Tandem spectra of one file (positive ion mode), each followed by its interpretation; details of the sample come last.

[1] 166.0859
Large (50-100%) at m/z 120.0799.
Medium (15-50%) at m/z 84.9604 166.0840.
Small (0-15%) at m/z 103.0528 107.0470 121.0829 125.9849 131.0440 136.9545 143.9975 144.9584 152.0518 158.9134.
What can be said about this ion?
[M+H]+ of C9H11NO2, probably Phenylalanine, NC(Cc1ccccc1)C(=O)O. Likely class: Carboxylic acids and derivatives. A better scan would help confirm this. Elutes at 0.5 min.
Assigned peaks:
- 103.0528: C8H7+ (CH5NO2 lost)
- 120.0799: C8H10N+ phenylalanine immonium
- 166.0840: precursor
Chance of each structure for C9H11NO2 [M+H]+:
- Phenylalanine, NC(Cc1ccccc1)C(=O)O, p=0.81
- other, p=0.19

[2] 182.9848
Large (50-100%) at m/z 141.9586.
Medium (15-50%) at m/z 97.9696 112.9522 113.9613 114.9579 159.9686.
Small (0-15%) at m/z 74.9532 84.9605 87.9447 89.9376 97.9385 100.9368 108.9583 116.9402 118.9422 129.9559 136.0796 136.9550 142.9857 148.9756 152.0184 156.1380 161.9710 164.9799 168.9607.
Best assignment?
Likely inorganic or metal-containing ion. A better scan would help confirm this. Elutes at 0.6 min.

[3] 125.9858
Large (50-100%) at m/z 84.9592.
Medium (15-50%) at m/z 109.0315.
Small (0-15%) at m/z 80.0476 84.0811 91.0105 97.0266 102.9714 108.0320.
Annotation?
Likely inorganic or metal-containing ion. Elutes at 0.6 min.

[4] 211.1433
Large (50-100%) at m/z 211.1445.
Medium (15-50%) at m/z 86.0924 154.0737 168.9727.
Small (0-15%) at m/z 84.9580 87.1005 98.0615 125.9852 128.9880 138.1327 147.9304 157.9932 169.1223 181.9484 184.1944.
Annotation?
[M+H]+ of C11H18N2O2; a weak lead is Cyclo(proline-leucine), CC(C)CC1NC(=O)C2CCCN2C1=O or something close to it. Elutes at 0.6 min.

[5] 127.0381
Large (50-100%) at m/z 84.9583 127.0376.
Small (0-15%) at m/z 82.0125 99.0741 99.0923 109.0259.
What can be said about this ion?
Tentative composition C6H7O3+. A better scan would help confirm this. Elutes at 0.7 min.

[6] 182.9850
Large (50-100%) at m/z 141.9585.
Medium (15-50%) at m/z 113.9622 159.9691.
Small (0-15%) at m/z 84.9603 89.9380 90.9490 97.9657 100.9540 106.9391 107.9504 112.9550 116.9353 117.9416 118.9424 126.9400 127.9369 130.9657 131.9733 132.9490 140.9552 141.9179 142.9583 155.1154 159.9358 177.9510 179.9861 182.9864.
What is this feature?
Likely inorganic or metal-containing ion. A better scan would help confirm this. Elutes at 1.0 min.

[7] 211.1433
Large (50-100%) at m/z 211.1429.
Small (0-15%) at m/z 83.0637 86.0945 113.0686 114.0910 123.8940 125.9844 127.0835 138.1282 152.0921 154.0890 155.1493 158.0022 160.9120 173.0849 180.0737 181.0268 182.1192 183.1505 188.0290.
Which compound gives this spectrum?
The ion is C11H19N2O2+. Elutes at 1.1 min.

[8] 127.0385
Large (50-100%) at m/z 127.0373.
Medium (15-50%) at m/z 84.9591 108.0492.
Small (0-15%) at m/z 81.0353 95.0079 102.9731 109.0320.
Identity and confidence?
Tentative composition C6H7O3+. A better scan would help confirm this. Elutes at 1.2 min.

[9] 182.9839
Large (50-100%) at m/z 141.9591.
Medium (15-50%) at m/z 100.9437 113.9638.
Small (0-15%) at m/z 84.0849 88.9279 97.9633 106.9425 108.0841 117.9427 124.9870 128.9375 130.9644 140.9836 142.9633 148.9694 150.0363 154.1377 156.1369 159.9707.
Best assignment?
Likely inorganic or metal-containing ion. A better scan would help confirm this. Elutes at 1.7 min.

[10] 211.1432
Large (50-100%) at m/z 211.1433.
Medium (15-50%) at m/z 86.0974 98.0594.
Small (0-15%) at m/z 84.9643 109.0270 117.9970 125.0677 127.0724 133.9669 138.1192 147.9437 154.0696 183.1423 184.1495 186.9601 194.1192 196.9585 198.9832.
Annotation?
The ion is C11H19N2O2+. A better scan would help confirm this. Elutes at 1.9 min.

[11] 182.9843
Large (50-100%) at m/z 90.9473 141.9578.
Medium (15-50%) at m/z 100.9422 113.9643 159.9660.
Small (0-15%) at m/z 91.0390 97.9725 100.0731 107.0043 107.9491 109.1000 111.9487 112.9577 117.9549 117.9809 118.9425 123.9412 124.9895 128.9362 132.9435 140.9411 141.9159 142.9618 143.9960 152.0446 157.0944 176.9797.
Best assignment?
Likely inorganic or metal-containing ion. A better scan would help confirm this. Elutes at 2.1 min.

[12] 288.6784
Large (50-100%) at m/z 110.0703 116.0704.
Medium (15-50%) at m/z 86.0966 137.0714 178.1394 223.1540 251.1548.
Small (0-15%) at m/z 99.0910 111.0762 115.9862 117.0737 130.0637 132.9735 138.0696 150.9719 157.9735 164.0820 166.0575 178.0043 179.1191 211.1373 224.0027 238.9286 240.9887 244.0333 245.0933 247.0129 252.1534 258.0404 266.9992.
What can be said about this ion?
Fragments with one fitting formula: 86.0966 C5H12N+. Elutes at 2.5 min.

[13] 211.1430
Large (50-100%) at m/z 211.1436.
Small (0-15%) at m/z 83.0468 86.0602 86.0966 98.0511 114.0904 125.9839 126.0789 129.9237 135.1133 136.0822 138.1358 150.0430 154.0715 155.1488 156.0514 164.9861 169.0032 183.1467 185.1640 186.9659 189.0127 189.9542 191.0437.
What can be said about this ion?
[M+H]+ of C11H18N2O2; a weak lead is Cyclo(proline-leucine), CC(C)CC1NC(=O)C2CCCN2C1=O or something close to it. Elutes at 2.6 min.

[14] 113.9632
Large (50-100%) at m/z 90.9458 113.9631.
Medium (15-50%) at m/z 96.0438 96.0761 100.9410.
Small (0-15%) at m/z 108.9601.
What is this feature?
Likely iron adduct ion: FeC2H4NO+. A better scan would help confirm this. Elutes at 2.7 min.

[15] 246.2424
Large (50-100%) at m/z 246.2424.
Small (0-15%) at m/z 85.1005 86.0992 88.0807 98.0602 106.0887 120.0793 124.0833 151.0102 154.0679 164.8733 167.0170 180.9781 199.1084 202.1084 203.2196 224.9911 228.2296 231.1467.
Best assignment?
Tentative composition C14H32NO2+. Elutes at 3.0 min.

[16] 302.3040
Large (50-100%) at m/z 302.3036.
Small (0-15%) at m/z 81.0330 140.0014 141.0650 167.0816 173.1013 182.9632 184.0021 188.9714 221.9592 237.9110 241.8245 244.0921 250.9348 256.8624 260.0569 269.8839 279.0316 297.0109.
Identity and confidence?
Tentative composition C18H40NO2+. A better scan would help confirm this. Elutes at 3.9 min.

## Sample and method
Species named by the depositors: Homo sapiens
MS platform: maXis
Preparation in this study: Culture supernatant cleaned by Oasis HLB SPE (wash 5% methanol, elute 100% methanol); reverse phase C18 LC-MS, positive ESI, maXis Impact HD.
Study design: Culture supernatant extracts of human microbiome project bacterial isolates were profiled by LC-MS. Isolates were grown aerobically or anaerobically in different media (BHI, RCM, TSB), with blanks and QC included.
Run details: strain: Streptococcus sp. CM7; setting: aerobic; material: culture supernatant; method: C18 reverse phase, positive ESI, maXis Impact HD; medium: reinforced clostridial medium; extract: SPE, 100% methanol elution
Project: HMP cultures full set
